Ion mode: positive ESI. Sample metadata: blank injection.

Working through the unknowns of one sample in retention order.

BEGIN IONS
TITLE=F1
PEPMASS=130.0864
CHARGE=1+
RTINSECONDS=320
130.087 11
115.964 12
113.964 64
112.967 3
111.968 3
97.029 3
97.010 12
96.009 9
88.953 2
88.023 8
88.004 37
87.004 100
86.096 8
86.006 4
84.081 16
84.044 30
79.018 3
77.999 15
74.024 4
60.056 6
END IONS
Ion C6H12NO2+, likely [M+H]+ of C6H11NO2; structure open. Much of the strong signal is not assigned to this ion.

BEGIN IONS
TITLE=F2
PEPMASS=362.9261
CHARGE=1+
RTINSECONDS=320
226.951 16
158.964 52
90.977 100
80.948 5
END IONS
Reads as salt cluster ion (C5H5O10Na6+).

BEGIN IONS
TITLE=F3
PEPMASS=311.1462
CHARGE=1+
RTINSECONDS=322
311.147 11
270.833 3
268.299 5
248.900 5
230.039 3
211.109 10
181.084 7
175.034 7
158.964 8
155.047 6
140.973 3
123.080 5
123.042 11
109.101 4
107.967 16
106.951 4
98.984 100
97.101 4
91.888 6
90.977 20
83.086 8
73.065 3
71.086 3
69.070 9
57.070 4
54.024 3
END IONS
Ion formula probably C14H24NaO6+. This spectrum alone may not be enough to confirm it.
Peak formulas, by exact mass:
m/z 57.070 C4H9+
m/z 69.070 C5H9+
m/z 83.086 C6H11+
m/z 109.101 C8H13+
m/z 123.042 C5H8NaO2+ loss of C9H16O4
m/z 123.080 C8H11O+ loss of C6H13NaO5
m/z 181.084 C8H14NaO3+ loss of C6H10O3
m/z 311.147 precursor

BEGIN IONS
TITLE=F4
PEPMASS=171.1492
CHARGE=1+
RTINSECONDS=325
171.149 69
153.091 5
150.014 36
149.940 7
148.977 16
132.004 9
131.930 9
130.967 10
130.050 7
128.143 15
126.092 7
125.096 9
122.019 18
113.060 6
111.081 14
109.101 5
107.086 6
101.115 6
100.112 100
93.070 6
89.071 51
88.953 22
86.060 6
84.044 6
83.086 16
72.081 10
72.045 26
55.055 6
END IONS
Ion C9H19N2O+, likely [M+H]+ of C9H18N2O; structure open.
Peak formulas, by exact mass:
m/z 55.055 C4H7+ loss of C5H12N2O
m/z 72.045 C3H6NO+ loss of C6H13N
m/z 72.081 C4H10N+ loss of C5H9NO
m/z 83.086 C6H11+ loss of C3H8N2O
m/z 84.044 C4H6NO+ loss of C5H13N
m/z 86.060 C4H8NO+ loss of C5H11N
m/z 89.071 C3H9N2O+ loss of C6H10
m/z 93.070 C7H9+ loss of C2H10N2O
m/z 100.112 C6H14N+ loss of C3H5NO
m/z 107.086 C8H11+ loss of CH8N2O
m/z 109.101 C8H13+ loss of CH6N2O
m/z 111.081 C7H11O+ loss of C2H8N2
m/z 125.096 C8H13O+ loss of CH6N2
m/z 126.092 C7H12NO+ loss of C2H7N
m/z 128.143 C8H18N+ loss of HNCO
m/z 171.149 precursor

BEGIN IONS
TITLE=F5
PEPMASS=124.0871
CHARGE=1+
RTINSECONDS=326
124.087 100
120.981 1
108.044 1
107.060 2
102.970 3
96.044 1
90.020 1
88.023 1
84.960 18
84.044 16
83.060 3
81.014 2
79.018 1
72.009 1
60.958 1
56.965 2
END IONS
Ion formula probably C6H10N3+. Possibly formed in the source.

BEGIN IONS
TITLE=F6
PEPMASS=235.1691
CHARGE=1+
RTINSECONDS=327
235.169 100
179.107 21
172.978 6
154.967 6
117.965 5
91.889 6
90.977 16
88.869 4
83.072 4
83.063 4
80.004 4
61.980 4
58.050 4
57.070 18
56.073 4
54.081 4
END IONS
Tentatively 3,5-Ditert-butyl-4-hydroxybenzaldehyde, CC(C)(C)c1cc(C=O)cc(C(C)(C)C)c1O or a related isomer (C15H22O2, [M+H]+).

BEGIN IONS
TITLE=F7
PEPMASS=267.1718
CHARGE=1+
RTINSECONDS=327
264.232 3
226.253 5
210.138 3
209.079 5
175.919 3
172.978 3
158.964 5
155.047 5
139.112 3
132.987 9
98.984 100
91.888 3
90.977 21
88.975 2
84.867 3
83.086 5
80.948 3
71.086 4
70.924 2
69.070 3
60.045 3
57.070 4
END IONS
Tentatively Tributyl phosphate, CCCCOP(=O)(OCCCC)OCCCC (C12H27O4P, [M+H]+).
Peak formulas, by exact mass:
m/z 57.070 C4H9+
m/z 83.086 C6H11+ loss of C6H17O4P
m/z 98.984 H4O4P+ loss of C12H24
m/z 155.047 C4H12O4P+ loss of C8H16
Structure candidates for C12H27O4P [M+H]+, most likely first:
Tributyl phosphate, CCCCOP(=O)(OCCCC)OCCCC (60%)
Triisobutyl phosphate, CC(C)COP(=O)(OCC(C)C)OCC(C)C (6%)
not listed (34%)

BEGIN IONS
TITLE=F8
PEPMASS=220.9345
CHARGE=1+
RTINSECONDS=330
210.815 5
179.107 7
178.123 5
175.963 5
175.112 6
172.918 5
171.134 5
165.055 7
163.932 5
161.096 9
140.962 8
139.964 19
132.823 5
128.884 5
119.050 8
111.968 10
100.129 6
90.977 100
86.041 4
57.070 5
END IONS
Likely inorganic or metal-containing ion. This scan alone may not settle the call.

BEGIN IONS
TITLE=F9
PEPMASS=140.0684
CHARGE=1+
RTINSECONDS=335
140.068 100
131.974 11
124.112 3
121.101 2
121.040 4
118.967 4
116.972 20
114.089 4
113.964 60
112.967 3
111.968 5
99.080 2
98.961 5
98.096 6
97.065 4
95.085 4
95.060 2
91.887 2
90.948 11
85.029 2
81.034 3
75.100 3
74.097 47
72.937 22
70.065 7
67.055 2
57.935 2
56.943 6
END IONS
Small ions: 70.065 C4H8N+. No formula scored well. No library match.

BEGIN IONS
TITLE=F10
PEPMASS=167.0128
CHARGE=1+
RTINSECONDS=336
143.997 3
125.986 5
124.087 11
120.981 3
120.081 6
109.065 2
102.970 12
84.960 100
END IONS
Reads as calcium adduct ion (CaC5H7N2O2+).

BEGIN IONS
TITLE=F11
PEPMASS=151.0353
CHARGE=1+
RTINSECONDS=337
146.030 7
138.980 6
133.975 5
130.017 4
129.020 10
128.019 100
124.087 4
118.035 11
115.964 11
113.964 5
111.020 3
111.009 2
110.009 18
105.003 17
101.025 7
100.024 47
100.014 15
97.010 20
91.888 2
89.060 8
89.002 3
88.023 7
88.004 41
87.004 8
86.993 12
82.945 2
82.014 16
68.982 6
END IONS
Reads as magnesium adduct ion (MgC5H7N2O2+). This scan alone may not settle the call.

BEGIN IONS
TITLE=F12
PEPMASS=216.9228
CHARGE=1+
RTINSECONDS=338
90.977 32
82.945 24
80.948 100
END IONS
Reads as salt cluster ion (C2O2ClF3Na3+).

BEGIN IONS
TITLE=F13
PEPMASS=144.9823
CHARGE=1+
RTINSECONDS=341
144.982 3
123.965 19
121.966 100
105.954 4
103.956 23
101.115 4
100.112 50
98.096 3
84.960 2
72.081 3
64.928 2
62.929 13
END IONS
Likely inorganic or metal-containing ion.

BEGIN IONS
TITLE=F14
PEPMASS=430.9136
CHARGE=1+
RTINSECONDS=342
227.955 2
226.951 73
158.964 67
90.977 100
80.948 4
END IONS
Reads as salt cluster ion (C6H6O12Na7+).

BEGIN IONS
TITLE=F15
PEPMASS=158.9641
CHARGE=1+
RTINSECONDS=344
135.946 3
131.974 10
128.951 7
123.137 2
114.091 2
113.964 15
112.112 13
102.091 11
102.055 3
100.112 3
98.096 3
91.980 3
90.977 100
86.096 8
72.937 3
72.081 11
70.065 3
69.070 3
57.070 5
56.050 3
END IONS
Likely inorganic or metal-containing ion. This scan alone may not settle the call.

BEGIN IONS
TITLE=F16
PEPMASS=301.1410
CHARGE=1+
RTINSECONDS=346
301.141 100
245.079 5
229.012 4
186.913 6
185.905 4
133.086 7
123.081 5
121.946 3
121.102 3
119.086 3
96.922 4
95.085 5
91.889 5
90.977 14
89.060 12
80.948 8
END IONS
Ion formula probably C16H22NaO4+. This scan alone may not settle the call.

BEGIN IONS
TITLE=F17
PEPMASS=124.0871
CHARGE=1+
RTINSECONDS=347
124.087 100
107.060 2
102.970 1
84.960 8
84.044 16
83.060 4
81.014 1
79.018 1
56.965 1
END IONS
Ion formula probably C6H10N3+.

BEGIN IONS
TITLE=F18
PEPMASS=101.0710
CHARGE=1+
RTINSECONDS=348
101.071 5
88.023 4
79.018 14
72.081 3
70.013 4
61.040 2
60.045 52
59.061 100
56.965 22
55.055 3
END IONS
Ion formula probably C4H9N2O+.
Peak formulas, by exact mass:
m/z 59.061 C2H7N2+ loss of C2H2O
m/z 60.045 C2H6NO+ loss of C2H3N
m/z 101.071 precursor

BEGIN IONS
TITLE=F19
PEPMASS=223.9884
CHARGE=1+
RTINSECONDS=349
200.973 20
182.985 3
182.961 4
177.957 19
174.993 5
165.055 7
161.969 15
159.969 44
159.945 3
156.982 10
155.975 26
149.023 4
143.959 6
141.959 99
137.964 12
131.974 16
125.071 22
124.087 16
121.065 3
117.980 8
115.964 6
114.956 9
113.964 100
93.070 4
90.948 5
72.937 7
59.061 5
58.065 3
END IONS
Likely inorganic or metal-containing ion.
